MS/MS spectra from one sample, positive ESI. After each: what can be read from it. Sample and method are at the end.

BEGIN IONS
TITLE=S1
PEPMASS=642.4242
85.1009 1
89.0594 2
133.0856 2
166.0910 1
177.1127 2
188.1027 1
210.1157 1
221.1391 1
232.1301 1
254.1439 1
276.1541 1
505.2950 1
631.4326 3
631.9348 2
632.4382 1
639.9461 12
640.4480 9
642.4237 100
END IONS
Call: Low-mass fragments fit 133.0856 C6H13O3+, 89.0594 C4H9O2+. Often a marker: 133.0856 (polyethylene glycol unit), 89.0594 (polyethylene glycol unit); isomers are possible. No formula scored well. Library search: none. Observed at 8.0 min.

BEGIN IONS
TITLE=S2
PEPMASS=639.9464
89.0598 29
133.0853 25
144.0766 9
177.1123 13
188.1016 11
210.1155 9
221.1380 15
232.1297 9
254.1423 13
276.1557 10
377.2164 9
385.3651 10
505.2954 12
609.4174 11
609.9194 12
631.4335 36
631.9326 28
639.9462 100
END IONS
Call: Low-mass fragments fit 144.0766 C5H10N3O2+, 89.0598 C4H9O2+. Often a marker: 89.0598 (polyethylene glycol unit); isomers are possible. No formula scored well. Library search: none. Observed at 8.0 min.

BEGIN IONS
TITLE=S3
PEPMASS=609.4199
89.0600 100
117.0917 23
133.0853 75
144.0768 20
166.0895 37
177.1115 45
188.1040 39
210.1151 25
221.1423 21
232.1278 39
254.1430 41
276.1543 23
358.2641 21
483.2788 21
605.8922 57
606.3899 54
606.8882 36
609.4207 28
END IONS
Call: Low-mass fragments fit 144.0768 C5H10N3O2+, 89.0600 C4H9O2+. Often a marker: 89.0600 (polyethylene glycol unit); isomers are possible. No formula scored well. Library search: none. Observed at 8.0 min.

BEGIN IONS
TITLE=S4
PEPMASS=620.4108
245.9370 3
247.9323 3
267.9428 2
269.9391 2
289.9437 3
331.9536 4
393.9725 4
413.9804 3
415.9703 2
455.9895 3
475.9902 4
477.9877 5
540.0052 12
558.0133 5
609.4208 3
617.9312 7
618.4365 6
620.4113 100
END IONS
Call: No formula scored well. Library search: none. Observed at 8.0 min.

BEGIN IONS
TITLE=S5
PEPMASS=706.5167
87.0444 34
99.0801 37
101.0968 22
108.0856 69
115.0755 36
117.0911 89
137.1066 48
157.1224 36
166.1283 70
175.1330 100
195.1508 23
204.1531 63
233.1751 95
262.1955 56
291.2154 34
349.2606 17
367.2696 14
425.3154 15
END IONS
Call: Low-mass fragments fit 157.1224 C9H17O2+, 137.1066 C8H13N2+, 117.0911 C6H13O2+, 115.0755 C6H11O2+, 99.0801 C6H11O+, 87.0444 C4H7O2+. No formula scored well. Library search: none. Observed at 8.0 min.

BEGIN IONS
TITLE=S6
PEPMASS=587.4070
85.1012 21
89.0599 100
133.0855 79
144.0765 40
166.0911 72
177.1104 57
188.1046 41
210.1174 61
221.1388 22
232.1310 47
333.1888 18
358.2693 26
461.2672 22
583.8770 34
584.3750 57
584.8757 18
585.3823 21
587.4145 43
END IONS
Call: Low-mass fragments fit 144.0765 C5H10N3O2+, 133.0855 C6H13O3+, 89.0599 C4H9O2+, 85.1012 C6H13+. Often a marker: 133.0855 (polyethylene glycol unit), 89.0599 (polyethylene glycol unit); isomers are possible. No formula scored well. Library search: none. Observed at 8.0 min.

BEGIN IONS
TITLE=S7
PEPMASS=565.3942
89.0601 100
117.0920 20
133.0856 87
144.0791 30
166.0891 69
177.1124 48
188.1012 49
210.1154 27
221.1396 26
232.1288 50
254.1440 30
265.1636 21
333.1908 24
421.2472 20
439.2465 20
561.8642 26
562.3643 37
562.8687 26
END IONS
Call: Low-mass fragments fit 133.0856 C6H13O3+, 89.0601 C4H9O2+. Often a marker: 133.0856 (polyethylene glycol unit), 89.0601 (polyethylene glycol unit); isomers are possible. No formula scored well. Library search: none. Observed at 8.0 min.

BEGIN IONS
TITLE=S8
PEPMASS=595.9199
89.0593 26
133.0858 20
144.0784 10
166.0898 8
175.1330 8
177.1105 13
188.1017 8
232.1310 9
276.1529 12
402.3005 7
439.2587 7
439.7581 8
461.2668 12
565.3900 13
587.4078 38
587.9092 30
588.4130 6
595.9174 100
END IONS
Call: Low-mass fragments fit 133.0858 C6H13O3+, 89.0593 C4H9O2+. Often a marker: 133.0858 (polyethylene glycol unit), 89.0593 (polyethylene glycol unit); isomers are possible. No formula scored well. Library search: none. Observed at 8.0 min.

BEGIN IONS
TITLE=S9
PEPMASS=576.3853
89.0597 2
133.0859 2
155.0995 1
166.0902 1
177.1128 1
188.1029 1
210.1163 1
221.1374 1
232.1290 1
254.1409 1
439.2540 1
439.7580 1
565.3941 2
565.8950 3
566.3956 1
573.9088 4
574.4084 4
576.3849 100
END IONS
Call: Low-mass fragments fit 133.0859 C6H13O3+, 89.0597 C4H9O2+. Often a marker: 133.0859 (polyethylene glycol unit), 89.0597 (polyethylene glycol unit); isomers are possible. No formula scored well. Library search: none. Observed at 8.1 min.

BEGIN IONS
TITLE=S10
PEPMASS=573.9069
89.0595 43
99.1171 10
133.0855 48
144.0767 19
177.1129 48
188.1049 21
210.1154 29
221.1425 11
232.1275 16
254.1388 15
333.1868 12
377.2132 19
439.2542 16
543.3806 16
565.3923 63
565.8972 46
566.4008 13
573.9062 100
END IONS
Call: Low-mass fragments fit 144.0767 C5H10N3O2+, 133.0855 C6H13O3+, 99.1171 C7H15+, 89.0595 C4H9O2+. Often a marker: 133.0855 (polyethylene glycol unit), 89.0595 (polyethylene glycol unit); isomers are possible. No formula scored well. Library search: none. Observed at 8.1 min.

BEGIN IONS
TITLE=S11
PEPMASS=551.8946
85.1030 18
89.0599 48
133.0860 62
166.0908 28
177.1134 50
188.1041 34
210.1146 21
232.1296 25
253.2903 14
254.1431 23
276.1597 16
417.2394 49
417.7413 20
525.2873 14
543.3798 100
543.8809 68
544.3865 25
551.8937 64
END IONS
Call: Low-mass fragments fit 133.0860 C6H13O3+, 89.0599 C4H9O2+. Often a marker: 133.0860 (polyethylene glycol unit), 89.0599 (polyethylene glycol unit); isomers are possible. No formula scored well. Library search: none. Observed at 8.1 min.

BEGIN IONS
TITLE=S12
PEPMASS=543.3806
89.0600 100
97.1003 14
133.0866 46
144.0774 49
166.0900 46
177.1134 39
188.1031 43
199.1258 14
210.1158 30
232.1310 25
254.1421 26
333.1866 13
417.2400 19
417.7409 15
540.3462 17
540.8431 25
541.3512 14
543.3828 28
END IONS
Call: Low-mass fragments fit 89.0600 C4H9O2+. Often a marker: 89.0600 (polyethylene glycol unit); isomers are possible. No formula scored well. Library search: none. Observed at 8.1 min.

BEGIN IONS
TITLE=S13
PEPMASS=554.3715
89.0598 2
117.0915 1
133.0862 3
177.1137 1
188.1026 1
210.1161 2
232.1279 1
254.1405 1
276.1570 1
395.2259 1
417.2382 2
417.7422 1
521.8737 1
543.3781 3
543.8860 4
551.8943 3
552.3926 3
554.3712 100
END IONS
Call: Low-mass fragments fit 133.0862 C6H13O3+, 117.0915 C6H13O2+, 89.0598 C4H9O2+. Often a marker: 133.0862 (polyethylene glycol unit), 89.0598 (polyethylene glycol unit); isomers are possible. No formula scored well. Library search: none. Observed at 8.1 min.

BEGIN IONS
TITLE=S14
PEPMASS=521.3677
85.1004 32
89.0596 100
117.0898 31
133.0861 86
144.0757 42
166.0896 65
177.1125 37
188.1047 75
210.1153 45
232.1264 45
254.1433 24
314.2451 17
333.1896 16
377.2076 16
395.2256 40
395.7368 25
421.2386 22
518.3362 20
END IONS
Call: Low-mass fragments fit 133.0861 C6H13O3+, 89.0596 C4H9O2+. Often a marker: 133.0861 (polyethylene glycol unit), 89.0596 (polyethylene glycol unit); isomers are possible. No formula scored well. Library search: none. Observed at 8.1 min.

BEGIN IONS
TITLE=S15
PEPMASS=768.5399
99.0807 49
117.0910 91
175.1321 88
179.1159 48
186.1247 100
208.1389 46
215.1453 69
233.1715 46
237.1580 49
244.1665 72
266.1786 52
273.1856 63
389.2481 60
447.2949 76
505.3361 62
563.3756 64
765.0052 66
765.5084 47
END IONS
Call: Low-mass fragments fit 117.0910 C6H13O2+, 99.0807 C6H11O+. No formula scored well. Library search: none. Observed at 8.1 min.

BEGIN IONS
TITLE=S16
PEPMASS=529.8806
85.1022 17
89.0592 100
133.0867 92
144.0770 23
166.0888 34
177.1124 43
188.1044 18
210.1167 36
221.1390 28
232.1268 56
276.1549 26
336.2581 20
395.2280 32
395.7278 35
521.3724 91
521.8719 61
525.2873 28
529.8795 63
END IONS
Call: Low-mass fragments fit 89.0592 C4H9O2+. Often a marker: 89.0592 (polyethylene glycol unit); isomers are possible. No formula scored well. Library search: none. Observed at 8.1 min.

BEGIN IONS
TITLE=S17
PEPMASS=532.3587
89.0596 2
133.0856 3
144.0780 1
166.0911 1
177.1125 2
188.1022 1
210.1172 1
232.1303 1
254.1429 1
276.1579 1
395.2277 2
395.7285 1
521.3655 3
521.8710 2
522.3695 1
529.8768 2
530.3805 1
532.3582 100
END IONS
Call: Low-mass fragments fit 133.0856 C6H13O3+, 89.0596 C4H9O2+. Often a marker: 133.0856 (polyethylene glycol unit), 89.0596 (polyethylene glycol unit); isomers are possible. No formula scored well. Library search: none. Observed at 8.1 min.

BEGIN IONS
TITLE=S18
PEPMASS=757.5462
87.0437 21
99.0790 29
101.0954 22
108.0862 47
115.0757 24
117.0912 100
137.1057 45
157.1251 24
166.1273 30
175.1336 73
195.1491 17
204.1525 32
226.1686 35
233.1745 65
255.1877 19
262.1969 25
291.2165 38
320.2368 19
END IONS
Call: Low-mass fragments fit 117.0912 C6H13O2+, 115.0757 C6H11O2+, 87.0437 C4H7O2+. No formula scored well. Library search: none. Observed at 8.1 min.

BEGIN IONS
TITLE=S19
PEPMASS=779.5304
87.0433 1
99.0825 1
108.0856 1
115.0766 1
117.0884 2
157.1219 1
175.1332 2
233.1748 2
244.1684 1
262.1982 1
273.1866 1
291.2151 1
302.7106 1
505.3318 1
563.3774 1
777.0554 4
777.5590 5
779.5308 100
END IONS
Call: Low-mass fragments fit 157.1219 C9H17O2+, 87.0433 C4H7O2+. No formula scored well. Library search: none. Observed at 8.1 min.

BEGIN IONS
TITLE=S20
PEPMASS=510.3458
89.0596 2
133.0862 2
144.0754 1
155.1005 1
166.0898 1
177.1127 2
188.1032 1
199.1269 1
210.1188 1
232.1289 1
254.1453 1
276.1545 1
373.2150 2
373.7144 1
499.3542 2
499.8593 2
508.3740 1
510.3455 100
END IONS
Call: Ion formula probably C25H54NO5P2+. A better scan would help confirm this. Observed at 8.1 min.

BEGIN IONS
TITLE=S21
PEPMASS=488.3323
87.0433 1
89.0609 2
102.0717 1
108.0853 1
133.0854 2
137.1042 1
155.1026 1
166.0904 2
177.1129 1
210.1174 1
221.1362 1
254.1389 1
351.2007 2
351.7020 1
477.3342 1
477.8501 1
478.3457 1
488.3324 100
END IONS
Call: Low-mass fragments fit 133.0854 C6H13O3+, 87.0433 C4H7O2+. Often a marker: 133.0854 (polyethylene glycol unit); isomers are possible. No formula scored well. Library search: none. Observed at 8.1 min.

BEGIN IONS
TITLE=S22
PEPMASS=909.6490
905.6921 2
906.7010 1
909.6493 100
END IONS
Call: Ion formula probably C46H94NaO15+. Another ion of the same compound would help confirm this. Observed at 8.1 min.

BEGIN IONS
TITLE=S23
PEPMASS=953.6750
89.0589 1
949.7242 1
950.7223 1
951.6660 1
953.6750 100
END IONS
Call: The ion is C48H98NaO16+. Another ion of the same compound would help confirm this. Observed at 8.1 min.

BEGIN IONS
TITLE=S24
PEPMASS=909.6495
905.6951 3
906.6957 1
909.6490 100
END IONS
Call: Ion formula probably C46H94NaO15+. Another ion of the same compound would help confirm this. Observed at 8.2 min.

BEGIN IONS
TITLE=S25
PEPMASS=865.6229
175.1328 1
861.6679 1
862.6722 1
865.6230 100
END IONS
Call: Ion formula probably C44H90NaO14+. Another ion of the same compound would help confirm this. Observed at 8.2 min.
